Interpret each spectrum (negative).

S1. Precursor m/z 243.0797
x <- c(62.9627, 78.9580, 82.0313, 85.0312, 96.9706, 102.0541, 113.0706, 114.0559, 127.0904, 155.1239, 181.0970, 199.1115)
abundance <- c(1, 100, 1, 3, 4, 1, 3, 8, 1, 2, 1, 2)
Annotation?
Tentative formulas, best first: C11H16O4P- 0.59; C12H16ClO3- 0.17. The first would be C11H17O4P as [M-H]-. Assuming C11H16O4P-: peaks explained: 96.9706 H2O4P-, 78.9580 O3P-. tR 7.1 min.

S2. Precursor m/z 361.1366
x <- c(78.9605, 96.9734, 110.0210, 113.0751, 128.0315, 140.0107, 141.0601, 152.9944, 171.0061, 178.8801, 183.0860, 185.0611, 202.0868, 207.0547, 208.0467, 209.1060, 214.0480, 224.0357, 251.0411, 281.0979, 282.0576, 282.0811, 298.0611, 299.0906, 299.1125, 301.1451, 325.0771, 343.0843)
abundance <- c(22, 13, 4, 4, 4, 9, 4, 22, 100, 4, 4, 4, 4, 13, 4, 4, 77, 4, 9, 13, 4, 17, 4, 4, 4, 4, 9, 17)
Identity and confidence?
Tentative formulas, best first: C13H21N4O8- 0.10. tR 7.2 min.

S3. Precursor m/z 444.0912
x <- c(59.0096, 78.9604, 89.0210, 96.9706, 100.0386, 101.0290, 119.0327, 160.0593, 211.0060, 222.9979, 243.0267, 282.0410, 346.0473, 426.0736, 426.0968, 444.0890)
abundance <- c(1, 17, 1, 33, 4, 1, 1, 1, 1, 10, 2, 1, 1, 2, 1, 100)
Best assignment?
Likely inorganic or metal-containing ion. Estimated probability 0.80. tR 7.3 min.

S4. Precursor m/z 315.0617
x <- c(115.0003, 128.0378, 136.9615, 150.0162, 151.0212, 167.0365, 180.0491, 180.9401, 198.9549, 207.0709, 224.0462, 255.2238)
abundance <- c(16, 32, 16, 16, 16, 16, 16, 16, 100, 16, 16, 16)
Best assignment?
Ion formula probably C10H16N2NaO6S-. Another ion of the same compound would help confirm this. Estimated probability 0.73. The spectrum may be mixed. tR 7.1 min.
Peak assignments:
  m/z 115.0003 C2H4NaO4-
  m/z 150.0162 C5H5NNaO3-
  m/z 180.0491 C9H10NOS-
  m/z 207.0709 C8H15O4S-

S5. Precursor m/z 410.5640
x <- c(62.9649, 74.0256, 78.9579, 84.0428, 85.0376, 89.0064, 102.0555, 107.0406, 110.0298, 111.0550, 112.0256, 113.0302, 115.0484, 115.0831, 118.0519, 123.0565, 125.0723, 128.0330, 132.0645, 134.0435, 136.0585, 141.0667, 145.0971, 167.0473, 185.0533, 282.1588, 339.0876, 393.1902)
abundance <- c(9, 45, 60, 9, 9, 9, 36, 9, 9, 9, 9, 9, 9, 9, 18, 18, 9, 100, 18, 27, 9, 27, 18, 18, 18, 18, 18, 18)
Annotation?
By mass alone: 145.0971 C6H13N2O2-, 102.0555 C4H8NO2-, 74.0256 C2H4NO2-. The spectrum may be mixed. tR 7.0 min.

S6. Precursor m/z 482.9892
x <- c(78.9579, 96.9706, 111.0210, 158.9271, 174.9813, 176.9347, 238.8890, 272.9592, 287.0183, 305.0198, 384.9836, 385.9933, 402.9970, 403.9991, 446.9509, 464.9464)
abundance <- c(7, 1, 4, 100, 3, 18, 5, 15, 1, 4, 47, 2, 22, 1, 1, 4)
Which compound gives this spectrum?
Likely inorganic or metal-containing ion. Estimated probability 0.65. tR 7.4 min.

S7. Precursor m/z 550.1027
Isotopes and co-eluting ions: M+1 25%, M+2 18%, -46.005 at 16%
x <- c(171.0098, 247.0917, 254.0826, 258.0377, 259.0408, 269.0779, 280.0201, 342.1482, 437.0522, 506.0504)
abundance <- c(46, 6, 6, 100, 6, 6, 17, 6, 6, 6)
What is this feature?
Tentative formulas, best first: C16H28N3O14S2- 0.09. tR 7.0 min.

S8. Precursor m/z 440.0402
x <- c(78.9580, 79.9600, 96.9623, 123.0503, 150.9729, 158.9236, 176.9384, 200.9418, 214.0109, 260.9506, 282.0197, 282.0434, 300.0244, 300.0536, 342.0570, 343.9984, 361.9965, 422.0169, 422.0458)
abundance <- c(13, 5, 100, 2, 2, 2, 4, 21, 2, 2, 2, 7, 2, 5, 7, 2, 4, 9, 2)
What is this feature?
Ion formula probably C10H20NO14P2-. Another ion of the same compound would help confirm this. Estimated probability 0.54. tR 7.3 min.
Peak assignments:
  m/z 78.9580 O3P-

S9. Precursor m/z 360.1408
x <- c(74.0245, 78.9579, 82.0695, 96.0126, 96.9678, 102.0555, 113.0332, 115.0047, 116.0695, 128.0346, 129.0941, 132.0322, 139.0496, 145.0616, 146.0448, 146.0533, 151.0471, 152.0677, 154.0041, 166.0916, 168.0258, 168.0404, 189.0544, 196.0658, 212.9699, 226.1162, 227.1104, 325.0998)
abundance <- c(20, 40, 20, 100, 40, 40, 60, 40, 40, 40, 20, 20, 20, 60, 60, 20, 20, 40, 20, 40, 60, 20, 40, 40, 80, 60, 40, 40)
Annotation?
By mass alone: 168.0404 C6H6N3O3-, 115.0047 C4H3O4-, 102.0555 C4H8NO2-, 74.0245 C2H4NO2-. tR 7.4 min.

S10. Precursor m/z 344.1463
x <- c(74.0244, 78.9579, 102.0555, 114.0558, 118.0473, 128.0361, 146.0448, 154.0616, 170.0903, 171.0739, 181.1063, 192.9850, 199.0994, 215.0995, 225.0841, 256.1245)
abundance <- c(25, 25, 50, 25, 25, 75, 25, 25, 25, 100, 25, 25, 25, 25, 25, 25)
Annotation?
By mass alone: 114.0558 C5H8NO2-, 102.0555 C4H8NO2-, 74.0244 C2H4NO2-. tR 7.0 min.

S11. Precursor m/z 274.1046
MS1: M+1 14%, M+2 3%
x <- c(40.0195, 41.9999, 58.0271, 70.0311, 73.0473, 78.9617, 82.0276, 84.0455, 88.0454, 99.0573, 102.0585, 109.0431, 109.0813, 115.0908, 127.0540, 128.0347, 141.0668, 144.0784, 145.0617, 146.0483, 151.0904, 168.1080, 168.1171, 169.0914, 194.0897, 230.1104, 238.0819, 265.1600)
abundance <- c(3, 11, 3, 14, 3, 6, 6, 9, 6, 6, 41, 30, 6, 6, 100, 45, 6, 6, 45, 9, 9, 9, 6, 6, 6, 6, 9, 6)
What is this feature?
The ion is C10H16N3O6-. tR 7.2 min.

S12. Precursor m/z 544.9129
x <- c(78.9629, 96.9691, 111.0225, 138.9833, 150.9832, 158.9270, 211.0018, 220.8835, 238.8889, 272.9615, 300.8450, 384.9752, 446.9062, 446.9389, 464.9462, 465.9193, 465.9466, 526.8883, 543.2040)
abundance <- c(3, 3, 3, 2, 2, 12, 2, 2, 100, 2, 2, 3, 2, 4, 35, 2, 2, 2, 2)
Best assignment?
Likely inorganic or metal-containing ion. Estimated probability 0.80. tR 7.3 min.

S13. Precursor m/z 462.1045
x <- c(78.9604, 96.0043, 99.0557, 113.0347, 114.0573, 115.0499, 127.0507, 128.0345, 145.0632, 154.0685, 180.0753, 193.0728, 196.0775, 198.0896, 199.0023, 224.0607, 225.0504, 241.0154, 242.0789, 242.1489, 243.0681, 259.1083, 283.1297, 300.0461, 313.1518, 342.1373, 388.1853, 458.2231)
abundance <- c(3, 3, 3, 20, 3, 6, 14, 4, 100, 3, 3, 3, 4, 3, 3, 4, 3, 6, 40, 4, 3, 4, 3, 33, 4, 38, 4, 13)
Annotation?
By mass alone: 113.0347 C4H5N2O2-. Tentative formulas, best first: C14H20N7O9S- 0.12. The spectrum may be mixed. tR 7.0 min.

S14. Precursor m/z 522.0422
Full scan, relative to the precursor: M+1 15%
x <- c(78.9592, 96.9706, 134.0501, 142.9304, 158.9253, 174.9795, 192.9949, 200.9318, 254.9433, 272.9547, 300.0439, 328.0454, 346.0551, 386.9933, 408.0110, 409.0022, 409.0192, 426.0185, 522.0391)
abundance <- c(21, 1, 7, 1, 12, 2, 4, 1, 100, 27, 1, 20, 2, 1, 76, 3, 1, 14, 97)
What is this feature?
Likely formula C15H19N5O12P2 ([M-H]-, ion C15H18N5O12P2-). Class: Purine nucleotides. Estimated probability 0.99. tR 7.3 min.
Ranked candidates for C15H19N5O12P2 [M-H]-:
  Nc1ncnc2c1ncn2C1OC(COP(=O)(O)OP(=O)(O)OCC2C=CC(=O)O2)C(O)C1O (in silico): 16%
  other: 84%
Peak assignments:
  m/z 78.9592 O3P-
  m/z 522.0391 C15H18N5O12P2- precursor

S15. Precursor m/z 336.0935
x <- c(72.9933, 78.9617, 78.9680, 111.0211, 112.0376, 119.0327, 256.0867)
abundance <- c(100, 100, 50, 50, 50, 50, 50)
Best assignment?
The ion is C12H18NO10-. Another ion of the same compound would help confirm this. Much of the strong signal is not assigned to this ion. tR 7.0 min.

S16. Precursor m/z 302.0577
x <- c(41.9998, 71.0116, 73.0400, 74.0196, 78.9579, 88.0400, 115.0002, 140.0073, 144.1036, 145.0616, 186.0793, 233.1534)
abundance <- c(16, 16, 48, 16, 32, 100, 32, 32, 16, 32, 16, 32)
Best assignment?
By mass alone: 88.0400 C3H6NO2-, 73.0400 C2H5N2O-. tR 7.1 min.

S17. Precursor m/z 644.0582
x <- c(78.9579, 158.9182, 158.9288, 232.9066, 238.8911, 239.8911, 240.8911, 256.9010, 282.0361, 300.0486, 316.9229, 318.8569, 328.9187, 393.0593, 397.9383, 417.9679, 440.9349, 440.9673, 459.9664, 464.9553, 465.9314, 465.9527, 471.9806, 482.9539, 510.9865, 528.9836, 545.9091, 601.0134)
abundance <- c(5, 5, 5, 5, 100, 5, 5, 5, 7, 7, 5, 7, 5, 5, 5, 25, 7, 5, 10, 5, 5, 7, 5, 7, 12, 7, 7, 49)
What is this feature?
Likely inorganic or metal-containing ion. Estimated probability 0.65. tR 7.3 min.

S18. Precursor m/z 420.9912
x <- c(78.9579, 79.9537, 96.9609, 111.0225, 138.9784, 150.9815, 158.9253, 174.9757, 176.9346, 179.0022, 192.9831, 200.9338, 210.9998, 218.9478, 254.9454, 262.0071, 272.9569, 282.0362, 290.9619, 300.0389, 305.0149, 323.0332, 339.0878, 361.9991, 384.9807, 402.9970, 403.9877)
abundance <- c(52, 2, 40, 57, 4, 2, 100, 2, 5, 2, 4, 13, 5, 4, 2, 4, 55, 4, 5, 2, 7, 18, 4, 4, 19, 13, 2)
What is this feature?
Likely inorganic or metal-containing ion. Estimated probability 0.65. tR 7.3 min.

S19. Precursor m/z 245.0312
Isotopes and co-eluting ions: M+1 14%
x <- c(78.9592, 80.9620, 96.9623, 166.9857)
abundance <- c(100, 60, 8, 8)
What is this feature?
Likely inorganic or metal-containing ion. Estimated probability 0.65. tR 7.2 min.

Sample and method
Sample origin: Homo sapiens
MS platform: ABI Sciex 6600 TripleTOF
Run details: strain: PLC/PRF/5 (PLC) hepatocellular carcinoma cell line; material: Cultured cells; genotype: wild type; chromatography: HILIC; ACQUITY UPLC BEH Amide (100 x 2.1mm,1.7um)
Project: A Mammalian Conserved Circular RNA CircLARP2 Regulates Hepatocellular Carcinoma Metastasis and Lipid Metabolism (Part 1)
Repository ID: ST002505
